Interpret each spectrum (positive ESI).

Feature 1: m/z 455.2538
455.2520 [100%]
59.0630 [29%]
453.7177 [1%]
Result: Best ion formula, uncertain: C26H35N2O5+. Another ion of the same compound would help confirm this. RT 0.9 min.

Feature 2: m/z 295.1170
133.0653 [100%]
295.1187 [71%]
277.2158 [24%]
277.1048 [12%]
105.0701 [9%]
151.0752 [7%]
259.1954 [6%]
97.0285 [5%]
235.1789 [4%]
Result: The ion is C15H19O6+. A better scan would help confirm this. Confidence 0.97. RT 0.7 min.
Peaks:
- 97.0285 = C5H5O2+ (C10H14O4 lost)
- 105.0701 = C8H9+ (C7H10O6 lost)
- 133.0653 = C9H9O+ (C6H10O5 lost)
- 151.0752 = C9H11O2+ (C6H8O4 lost)
- 277.1048 = C15H17O5+ (H2O lost)
- 295.1187 = C15H19O6+ (precursor)

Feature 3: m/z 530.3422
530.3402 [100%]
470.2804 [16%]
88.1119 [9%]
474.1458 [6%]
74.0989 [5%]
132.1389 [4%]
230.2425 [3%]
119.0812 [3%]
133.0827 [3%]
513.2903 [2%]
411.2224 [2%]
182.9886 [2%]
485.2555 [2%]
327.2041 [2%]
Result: Best ion formula, uncertain: C29H49NNaO6+. A better scan would help confirm this. RT 1.1 min.

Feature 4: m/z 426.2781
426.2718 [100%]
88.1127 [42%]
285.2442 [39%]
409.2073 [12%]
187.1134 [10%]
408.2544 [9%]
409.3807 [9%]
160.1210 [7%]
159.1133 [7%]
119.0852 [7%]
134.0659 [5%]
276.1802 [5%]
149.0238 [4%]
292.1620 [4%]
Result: Fragments with one fitting formula: 119.0852 C9H11+, 88.1127 C5H14N+. No confident formula. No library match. RT 1.1 min.

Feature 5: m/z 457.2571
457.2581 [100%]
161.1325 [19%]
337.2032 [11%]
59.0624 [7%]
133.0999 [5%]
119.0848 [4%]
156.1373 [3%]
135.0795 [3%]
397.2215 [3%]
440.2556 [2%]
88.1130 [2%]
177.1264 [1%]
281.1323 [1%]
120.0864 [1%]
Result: Best ion formula, uncertain: C27H37O6+. Another ion of the same compound would help confirm this. Confidence 0.69. RT 1.1 min.
Peaks:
- 119.0848 = C9H11+
- 133.0999 = C10H13+
- 135.0795 = C9H11O+
- 161.1325 = C12H17+
- 177.1264 = C12H17O+
- 440.2556 = C27H36O5+•
- 457.2581 = C27H37O6+ (precursor)

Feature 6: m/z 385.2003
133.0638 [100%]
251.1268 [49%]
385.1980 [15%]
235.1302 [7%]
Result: C23H29O5+; most likely C23H28O5 as [M+H]+. No structure assigned. Confidence 0.86. RT 1.0 min.
Peaks:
- 133.0638 = C9H9O+
- 251.1268 = C14H19O4+ (C9H10O lost)
- 385.1980 = C23H29O5+ (precursor)

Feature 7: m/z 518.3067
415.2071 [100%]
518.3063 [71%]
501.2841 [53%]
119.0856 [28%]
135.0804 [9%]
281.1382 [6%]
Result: Fragments with one fitting formula: 119.0856 C9H11+. Ranked ion formulas (unconfirmed): C27H45NNaO7+ (85% of fragment height); C22H49NO10P+ (82% of fragment height). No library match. RT 0.9 min.

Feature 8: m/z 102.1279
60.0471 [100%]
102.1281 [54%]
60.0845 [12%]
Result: Best ion formula, uncertain: C6H16N+. RT 1.0 min.

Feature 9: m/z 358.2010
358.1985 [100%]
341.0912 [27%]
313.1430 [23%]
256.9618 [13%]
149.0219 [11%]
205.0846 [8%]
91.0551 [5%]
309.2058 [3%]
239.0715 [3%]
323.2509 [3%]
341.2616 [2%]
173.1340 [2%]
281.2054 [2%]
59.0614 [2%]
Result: Losses from the precursor: C2H7N to 313.1430. Fragments with one fitting formula: 91.0551 C7H7+, 59.0614 C2H7N2+. No confident formula. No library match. RT 1.1 min.

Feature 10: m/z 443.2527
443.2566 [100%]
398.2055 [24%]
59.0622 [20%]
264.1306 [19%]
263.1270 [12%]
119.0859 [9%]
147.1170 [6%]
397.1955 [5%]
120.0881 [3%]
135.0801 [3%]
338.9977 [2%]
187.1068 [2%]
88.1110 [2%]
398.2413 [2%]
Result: Fragments with one fitting formula: 147.1170 C11H15+, 119.0859 C9H11+, 88.1110 C5H14N+. No confident formula. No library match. RT 1.0 min.

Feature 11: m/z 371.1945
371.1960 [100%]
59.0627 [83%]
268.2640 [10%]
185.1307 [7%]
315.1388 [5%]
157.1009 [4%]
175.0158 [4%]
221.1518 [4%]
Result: Best ion formula, uncertain: C21H27N2O4+. Another ion of the same compound would help confirm this. RT 1.0 min.

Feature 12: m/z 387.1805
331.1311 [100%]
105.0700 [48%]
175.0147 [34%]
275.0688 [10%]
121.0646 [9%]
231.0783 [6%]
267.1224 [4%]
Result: Fragments with one fitting formula: 105.0700 C8H9+. Ranked ion formulas (unconfirmed): C20H24FN4O3+ (96% of fragment height). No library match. RT 0.7 min.

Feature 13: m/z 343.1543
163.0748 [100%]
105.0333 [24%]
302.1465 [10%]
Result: Tentatively Di(propylene glycol) dibenzoate, CC(COCC(C)OC(=O)c1ccccc1)OC(=O)c1ccccc1 (C20H22O5, [M+H]+). Confidence 0.69. RT 1.0 min.
Peaks:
- 105.0333 = C7H5O+
- 163.0748 = C10H11O2+ (C10H12O3 lost)
Possible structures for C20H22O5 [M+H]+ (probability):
- Di(propylene glycol) dibenzoate, CC(COCC(C)OC(=O)c1ccccc1)OC(=O)c1ccccc1 69%
- 2-(2-benzoyloxypropoxy)propyl benzoate, CC(COC(=O)c1ccccc1)OCC(C)OC(=O)c1ccccc1 9%
- 3-(3-benzoyloxypropoxy)propyl benzoate, O=C(OCCCOCCCOC(=O)c1ccccc1)c1ccccc1 8%
- 2-(1-benzoyloxypropan-2-yloxy)propyl benzoate, CC(COC(=O)c1ccccc1)OC(C)COC(=O)c1ccccc1 8%
- something else 6%

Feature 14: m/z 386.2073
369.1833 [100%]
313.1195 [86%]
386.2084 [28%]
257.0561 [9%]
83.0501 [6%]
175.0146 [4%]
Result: Best ion formula, uncertain: C19H33NO5P+. Confidence 0.57. RT 0.8 min.
Peaks:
- 83.0501 = C5H7O+
- 175.0146 = C6H8O4P+
- 257.0561 = C11H14O5P+ (C8H19N lost)
- 313.1195 = C15H22O5P+ (C4H11N lost)
- 369.1833 = C19H30O5P+ (NH3 lost)
- 386.2084 = C19H33NO5P+ (precursor)

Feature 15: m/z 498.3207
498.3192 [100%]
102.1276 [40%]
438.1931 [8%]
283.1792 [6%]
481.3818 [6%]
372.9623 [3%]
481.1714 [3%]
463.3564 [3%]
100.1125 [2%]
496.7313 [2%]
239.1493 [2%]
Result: Fragments with one fitting formula: 102.1276 C6H16N+. Ranked ion formulas (unconfirmed): C30H44NO5+ (36% of fragment height). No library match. RT 1.0 min.

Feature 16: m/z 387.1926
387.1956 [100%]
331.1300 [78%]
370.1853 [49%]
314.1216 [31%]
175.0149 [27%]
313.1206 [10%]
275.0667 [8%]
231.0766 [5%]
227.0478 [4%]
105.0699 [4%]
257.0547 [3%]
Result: Losses from the precursor: C4H8 to 331.1300. Fragments with one fitting formula: 105.0699 C8H9+. No confident formula. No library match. RT 0.8 min.

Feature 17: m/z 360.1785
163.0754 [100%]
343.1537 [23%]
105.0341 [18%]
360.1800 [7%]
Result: Tentatively Di(propylene glycol) dibenzoate, CC(COCC(C)OC(=O)c1ccccc1)OC(=O)c1ccccc1 or a related isomer (C20H22O5, [M+NH4]+). Confidence 0.58. RT 0.9 min.
Peaks:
- 105.0341 = C7H5O+
- 163.0754 = C10H11O2+ (C10H15NO3 lost)
- 343.1537 = C20H23O5+ (NH3 lost)
- 360.1800 = C20H26NO5+ (precursor)
Possible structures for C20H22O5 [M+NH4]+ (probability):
- Di(propylene glycol) dibenzoate, CC(COCC(C)OC(=O)c1ccccc1)OC(=O)c1ccccc1 40%
- 3-(3-benzoyloxypropoxy)propyl benzoate, O=C(OCCCOCCCOC(=O)c1ccccc1)c1ccccc1 8%
- 2-(2-benzoyloxypropoxy)propyl benzoate, CC(COC(=O)c1ccccc1)OCC(C)OC(=O)c1ccccc1 4%
- 2-(1-benzoyloxypropan-2-yloxy)propyl benzoate, CC(COC(=O)c1ccccc1)OC(C)COC(=O)c1ccccc1 3%
- something else 45%

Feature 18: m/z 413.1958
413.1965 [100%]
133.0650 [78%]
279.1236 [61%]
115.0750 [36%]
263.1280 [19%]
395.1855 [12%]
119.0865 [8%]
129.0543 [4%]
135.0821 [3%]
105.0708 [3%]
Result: C24H29O6+; most likely C24H28O6 as [M+H]+. No structure assigned. Confidence 0.88. RT 0.9 min.
Peaks:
- 115.0750 = C6H11O2+
- 129.0543 = C6H9O3+
- 133.0650 = C9H9O+
- 263.1280 = C15H19O4+ (C9H10O2 lost)
- 279.1236 = C15H19O5+ (C9H10O lost)
- 395.1855 = C24H27O5+ (H2O lost)
- 413.1965 = C24H29O6+ (precursor)

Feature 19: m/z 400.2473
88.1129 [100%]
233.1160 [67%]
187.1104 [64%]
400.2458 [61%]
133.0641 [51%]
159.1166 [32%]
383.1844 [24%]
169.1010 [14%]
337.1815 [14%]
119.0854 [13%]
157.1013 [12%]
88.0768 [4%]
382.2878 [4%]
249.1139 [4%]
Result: Best ion formula, uncertain: C22H35NNaO4+. Another ion of the same compound would help confirm this. Confidence 0.54. RT 1.0 min.
Peaks:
- 88.1129 = C5H14N+
- 119.0854 = C9H11+
- 133.0641 = C9H9O+
- 157.1013 = C12H13+
- 159.1166 = C12H15+
- 169.1010 = C13H13+
- 187.1104 = C13H15O+
- 233.1160 = C14H17O3+ (C8H18NNaO lost)
- 400.2458 = C22H35NNaO4+ (precursor)

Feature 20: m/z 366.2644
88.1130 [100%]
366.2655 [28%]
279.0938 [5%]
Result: Best ion formula, uncertain: C21H36NO4+. Confidence 0.85. RT 0.9 min.
Peaks:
- 88.1130 = C5H14N+
- 366.2655 = C21H36NO4+ (precursor)

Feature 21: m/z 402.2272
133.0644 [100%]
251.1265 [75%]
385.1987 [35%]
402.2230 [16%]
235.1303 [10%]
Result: Best ion formula, uncertain: C23H32NO5+. Confidence 0.67. RT 1.0 min.
Peaks:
- 133.0644 = C9H9O+
- 251.1265 = C14H19O4+ (C9H13NO lost)
- 385.1987 = C23H29O5+ (NH3 lost)
- 402.2230 = C23H32NO5+ (precursor)

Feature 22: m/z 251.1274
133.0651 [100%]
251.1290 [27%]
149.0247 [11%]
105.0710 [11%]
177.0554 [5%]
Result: C14H19O4+; most likely C14H18O4 as [M+H]+. No structure assigned. Confidence 0.81. RT 0.9 min.
Peaks:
- 133.0651 = C9H9O+ (C5H10O3 lost)
- 177.0554 = C10H9O3+ (C4H10O lost)
- 251.1290 = C14H19O4+ (precursor)

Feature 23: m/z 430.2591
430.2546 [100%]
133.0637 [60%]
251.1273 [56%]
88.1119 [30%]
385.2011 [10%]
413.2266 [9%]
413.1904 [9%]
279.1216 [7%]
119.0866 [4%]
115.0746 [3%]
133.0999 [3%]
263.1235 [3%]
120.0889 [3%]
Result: Losses from the precursor: C2H7N to 385.2011. Fragments with one fitting formula: 88.1119 C5H14N+. No confident formula. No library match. RT 1.0 min.

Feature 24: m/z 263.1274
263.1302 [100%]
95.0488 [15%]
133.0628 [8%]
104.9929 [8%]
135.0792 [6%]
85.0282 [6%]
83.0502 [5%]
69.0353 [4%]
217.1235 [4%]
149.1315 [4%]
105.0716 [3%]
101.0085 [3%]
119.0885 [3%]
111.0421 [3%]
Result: Fragments with one fitting formula: 149.1315 C11H17+, 85.0282 C4H5O2+. No confident formula. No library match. RT 1.1 min.

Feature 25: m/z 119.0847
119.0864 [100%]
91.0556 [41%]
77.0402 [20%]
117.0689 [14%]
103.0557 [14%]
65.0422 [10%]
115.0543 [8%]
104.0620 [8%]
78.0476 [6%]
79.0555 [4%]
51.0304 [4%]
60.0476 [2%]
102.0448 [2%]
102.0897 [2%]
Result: Best ion formula, uncertain: C9H11+. May be an in-source fragment. RT 0.7 min.

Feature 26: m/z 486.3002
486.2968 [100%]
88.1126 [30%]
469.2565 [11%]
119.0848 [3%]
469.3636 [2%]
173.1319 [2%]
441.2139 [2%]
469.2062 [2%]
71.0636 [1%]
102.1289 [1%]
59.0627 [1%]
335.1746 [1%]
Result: Fragments with one fitting formula: 173.1319 C13H17+, 119.0848 C9H11+, 88.1126 C5H14N+. No confident formula. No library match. RT 1.0 min.

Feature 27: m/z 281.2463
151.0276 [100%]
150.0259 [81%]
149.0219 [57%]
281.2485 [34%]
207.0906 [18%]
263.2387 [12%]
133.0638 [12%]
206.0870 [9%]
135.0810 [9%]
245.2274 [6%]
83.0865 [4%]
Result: Best ion formula, uncertain: C18H33O2+. May be an in-source fragment. Some main peaks are unassigned, so the spectrum may be mixed. RT 1.0 min.

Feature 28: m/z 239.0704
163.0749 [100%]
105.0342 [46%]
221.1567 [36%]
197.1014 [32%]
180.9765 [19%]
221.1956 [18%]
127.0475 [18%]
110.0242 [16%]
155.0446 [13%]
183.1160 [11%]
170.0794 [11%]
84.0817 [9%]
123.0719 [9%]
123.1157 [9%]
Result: Best ion formula, uncertain: C15H11O3+. This spectrum alone may not be enough to confirm it. RT 1.0 min.

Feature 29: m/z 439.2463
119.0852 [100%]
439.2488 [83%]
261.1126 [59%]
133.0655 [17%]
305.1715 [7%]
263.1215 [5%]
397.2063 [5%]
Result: Best ion formula, uncertain: C27H35O5+. Confidence 0.57. RT 1.0 min.
Peaks:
- 119.0852 = C9H11+
- 133.0655 = C9H9O+
- 261.1126 = C15H17O4+ (C12H18O lost)
- 439.2488 = C27H35O5+ (precursor)

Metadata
Source: Mus musculus
Material: sciatic nerve
Treatment: high-fat diet plus streptozotocin
Time: 24 weeks of age
Strain: C57BL/6
Project: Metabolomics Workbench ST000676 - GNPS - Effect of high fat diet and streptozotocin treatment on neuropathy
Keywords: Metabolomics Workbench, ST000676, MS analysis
